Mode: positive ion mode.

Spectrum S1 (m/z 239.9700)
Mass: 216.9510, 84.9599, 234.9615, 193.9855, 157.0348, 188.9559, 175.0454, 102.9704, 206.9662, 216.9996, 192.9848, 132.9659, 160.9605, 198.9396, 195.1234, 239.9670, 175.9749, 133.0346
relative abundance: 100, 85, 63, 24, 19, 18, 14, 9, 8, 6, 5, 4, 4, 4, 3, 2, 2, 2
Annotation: Reads as inorganic or metal-containing ion. RT 0.5 min.

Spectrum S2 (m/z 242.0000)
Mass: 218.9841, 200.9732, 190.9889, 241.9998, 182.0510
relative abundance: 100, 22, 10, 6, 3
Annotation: Reads as inorganic or metal-containing ion. RT 0.6 min.

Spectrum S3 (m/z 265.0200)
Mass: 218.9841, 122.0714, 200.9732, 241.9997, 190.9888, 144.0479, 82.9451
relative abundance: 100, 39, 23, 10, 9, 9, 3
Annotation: Reads as inorganic or metal-containing ion. This scan alone may not settle the call. RT 0.6 min.

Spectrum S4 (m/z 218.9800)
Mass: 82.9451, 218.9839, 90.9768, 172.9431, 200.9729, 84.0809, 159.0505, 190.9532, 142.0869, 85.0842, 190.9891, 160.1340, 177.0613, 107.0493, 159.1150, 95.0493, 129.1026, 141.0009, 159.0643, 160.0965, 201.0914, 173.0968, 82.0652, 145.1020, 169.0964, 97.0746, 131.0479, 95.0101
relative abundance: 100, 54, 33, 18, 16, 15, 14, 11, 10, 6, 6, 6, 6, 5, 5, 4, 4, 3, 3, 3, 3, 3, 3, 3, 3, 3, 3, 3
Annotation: Reads as inorganic or metal-containing ion. This scan alone may not settle the call. RT 0.6 min.

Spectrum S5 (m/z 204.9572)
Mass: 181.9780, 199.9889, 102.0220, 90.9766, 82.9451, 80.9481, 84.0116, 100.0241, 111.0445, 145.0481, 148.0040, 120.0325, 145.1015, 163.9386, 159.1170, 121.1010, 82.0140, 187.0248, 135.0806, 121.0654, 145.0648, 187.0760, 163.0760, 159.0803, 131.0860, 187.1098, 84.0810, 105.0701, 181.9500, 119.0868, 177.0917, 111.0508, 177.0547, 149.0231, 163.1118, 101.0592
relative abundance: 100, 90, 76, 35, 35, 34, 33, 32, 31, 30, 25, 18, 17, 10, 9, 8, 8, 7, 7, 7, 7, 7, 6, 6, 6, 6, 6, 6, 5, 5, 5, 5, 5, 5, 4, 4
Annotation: Reads as inorganic or metal-containing ion. This scan alone may not settle the call. RT 0.6 min.

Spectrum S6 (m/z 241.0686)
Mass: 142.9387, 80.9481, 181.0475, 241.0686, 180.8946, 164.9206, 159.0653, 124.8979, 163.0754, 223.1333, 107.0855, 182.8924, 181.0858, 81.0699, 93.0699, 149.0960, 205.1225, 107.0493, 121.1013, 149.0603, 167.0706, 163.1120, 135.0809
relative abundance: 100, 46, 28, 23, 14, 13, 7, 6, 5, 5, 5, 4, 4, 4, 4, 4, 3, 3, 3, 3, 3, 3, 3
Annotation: Composition C9H14NaO6+; not identified further. This scan alone may not settle the call. Some main peaks are unassigned, so the spectrum may be mixed. RT 0.6 min.

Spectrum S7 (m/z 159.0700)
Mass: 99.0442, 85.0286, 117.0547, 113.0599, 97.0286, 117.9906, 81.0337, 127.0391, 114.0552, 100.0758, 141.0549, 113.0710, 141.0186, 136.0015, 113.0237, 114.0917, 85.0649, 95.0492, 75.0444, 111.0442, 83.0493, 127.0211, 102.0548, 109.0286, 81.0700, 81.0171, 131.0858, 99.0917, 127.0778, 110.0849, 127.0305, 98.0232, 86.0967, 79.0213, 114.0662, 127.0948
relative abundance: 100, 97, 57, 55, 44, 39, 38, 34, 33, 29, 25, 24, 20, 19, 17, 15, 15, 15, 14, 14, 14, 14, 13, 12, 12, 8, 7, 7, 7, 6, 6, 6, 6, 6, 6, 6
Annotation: Reads as inorganic or metal-containing ion. This scan alone may not settle the call. RT 0.6 min.

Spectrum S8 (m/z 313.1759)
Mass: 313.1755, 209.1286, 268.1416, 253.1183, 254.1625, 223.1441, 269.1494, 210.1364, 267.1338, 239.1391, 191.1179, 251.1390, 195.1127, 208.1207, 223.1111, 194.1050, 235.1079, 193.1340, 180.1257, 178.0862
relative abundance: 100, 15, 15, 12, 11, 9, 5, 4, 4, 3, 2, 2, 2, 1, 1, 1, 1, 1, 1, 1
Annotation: Tentative composition C15H25N2O5+. RT 0.6 min.
Annotated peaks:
- m/z 191.1179 C11H15N2O+
- m/z 193.1340 C11H17N2O+
- m/z 195.1127 C10H15N2O2+
- m/z 209.1286 C11H17N2O2+
- m/z 210.1364 C11H18N2O2+•
- m/z 223.1441 C12H19N2O2+
- m/z 235.1079 C12H15N2O3+
- m/z 239.1391 C12H19N2O3+
- m/z 251.1390 C13H19N2O3+
- m/z 253.1183 C12H17N2O4+
- m/z 254.1625 C13H22N2O3+•
- m/z 267.1338 C13H19N2O4+
- m/z 268.1416 C13H20N2O4+•
- m/z 269.1494 C13H21N2O4+
- m/z 313.1755 precursor

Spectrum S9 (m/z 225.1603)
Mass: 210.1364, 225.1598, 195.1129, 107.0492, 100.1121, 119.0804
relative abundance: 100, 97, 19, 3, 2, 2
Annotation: Tentative composition C12H21N2O2+. RT 0.7 min.
Annotated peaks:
- m/z 195.1129 C10H15N2O2+
- m/z 210.1364 C11H18N2O2+•
- m/z 225.1598 precursor

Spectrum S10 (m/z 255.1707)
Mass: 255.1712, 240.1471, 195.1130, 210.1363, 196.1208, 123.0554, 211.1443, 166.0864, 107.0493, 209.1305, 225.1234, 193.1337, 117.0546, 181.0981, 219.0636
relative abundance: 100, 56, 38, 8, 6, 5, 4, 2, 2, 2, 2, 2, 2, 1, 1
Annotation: Tentative composition C13H23N2O3+. RT 0.7 min.
Annotated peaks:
- m/z 123.0554 C6H7N2O+
- m/z 166.0864 C9H12NO2+
- m/z 195.1130 C10H15N2O2+
- m/z 196.1208 C10H16N2O2+•
- m/z 210.1363 C11H18N2O2+•
- m/z 211.1443 C11H19N2O2+
- m/z 240.1471 C12H20N2O3+•
- m/z 255.1712 precursor

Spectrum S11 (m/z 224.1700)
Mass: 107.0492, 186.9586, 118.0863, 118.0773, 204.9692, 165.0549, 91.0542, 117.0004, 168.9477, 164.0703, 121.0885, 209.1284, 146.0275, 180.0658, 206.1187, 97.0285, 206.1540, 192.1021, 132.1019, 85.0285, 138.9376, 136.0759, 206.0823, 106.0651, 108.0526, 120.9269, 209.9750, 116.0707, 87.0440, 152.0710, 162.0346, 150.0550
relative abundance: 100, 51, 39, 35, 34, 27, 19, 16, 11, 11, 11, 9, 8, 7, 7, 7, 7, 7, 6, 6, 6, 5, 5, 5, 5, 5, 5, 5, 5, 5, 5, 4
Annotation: No formula scored well. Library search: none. RT 0.7 min.

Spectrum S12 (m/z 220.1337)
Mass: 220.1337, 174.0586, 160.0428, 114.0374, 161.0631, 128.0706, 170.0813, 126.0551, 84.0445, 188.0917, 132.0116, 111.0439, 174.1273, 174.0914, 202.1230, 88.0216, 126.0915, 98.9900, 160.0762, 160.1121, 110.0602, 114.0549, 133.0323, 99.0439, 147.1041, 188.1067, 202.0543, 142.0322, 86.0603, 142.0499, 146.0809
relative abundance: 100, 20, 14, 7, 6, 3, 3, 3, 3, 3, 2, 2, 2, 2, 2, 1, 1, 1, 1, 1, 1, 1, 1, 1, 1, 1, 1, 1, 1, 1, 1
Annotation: Tentative composition C13H18NO2+. RT 0.7 min.

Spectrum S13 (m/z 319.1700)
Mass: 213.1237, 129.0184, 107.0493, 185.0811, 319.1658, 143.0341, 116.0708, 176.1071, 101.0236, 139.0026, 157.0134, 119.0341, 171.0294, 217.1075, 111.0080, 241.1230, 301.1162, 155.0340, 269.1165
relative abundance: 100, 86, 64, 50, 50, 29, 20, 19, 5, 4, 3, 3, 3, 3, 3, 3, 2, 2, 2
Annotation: Small ions: 143.0341 C6H7O4+, 116.0708 C5H10NO2+, 107.0493 C7H7O+, 101.0236 C4H5O3+. No formula scored well. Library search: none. RT 0.7 min.

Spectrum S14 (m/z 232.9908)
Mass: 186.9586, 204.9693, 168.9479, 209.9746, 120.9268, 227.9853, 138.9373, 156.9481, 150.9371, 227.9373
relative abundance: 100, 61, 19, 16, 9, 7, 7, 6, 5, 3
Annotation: Reads as inorganic or metal-containing ion. RT 0.7 min.

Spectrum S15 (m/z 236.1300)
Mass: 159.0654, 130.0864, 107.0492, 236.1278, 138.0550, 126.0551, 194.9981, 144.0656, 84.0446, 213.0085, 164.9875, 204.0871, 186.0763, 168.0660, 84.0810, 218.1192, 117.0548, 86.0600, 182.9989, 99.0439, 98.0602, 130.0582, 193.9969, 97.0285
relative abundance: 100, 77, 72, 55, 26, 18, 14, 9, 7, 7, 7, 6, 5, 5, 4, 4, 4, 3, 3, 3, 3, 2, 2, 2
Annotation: Ion C13H18NO3+, likely [M+H]+ of C13H17NO3; structure open. RT 0.7 min.
Annotated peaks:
- m/z 84.0446 C4H6NO+
- m/z 84.0810 C5H10N+
- m/z 107.0492 C7H7O+
- m/z 126.0551 C6H8NO2+
- m/z 130.0864 C6H12NO2+
- m/z 138.0550 C7H8NO2+
- m/z 144.0656 C6H10NO3+
- m/z 168.0660 C8H10NO3+
- m/z 236.1278 precursor

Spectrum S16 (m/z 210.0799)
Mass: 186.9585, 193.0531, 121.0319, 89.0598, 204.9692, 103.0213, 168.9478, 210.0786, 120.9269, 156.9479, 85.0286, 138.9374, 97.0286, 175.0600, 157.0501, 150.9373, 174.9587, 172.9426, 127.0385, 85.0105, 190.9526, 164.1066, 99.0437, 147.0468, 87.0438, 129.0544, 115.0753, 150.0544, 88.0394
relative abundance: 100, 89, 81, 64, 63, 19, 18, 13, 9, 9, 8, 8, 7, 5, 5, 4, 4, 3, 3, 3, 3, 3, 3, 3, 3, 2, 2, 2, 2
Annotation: Composition C7H16NO4S+; not identified further. Class: Carboxylic acids and derivatives. RT 0.7 min.
Annotated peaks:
- m/z 85.0286 C4H5O2+
- m/z 89.0598 C4H9O2+
- m/z 97.0286 C5H5O2+
- m/z 103.0213 C4H7OS+
- m/z 121.0319 C4H9O2S+
- m/z 193.0531 C7H13O4S+
- m/z 210.0786 precursor

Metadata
Source given for the study: environmental samples
Acquired on: Q Exactive
Extract: solid-phase extraction (PPL)
Setting: coral reef, Moorea
Material: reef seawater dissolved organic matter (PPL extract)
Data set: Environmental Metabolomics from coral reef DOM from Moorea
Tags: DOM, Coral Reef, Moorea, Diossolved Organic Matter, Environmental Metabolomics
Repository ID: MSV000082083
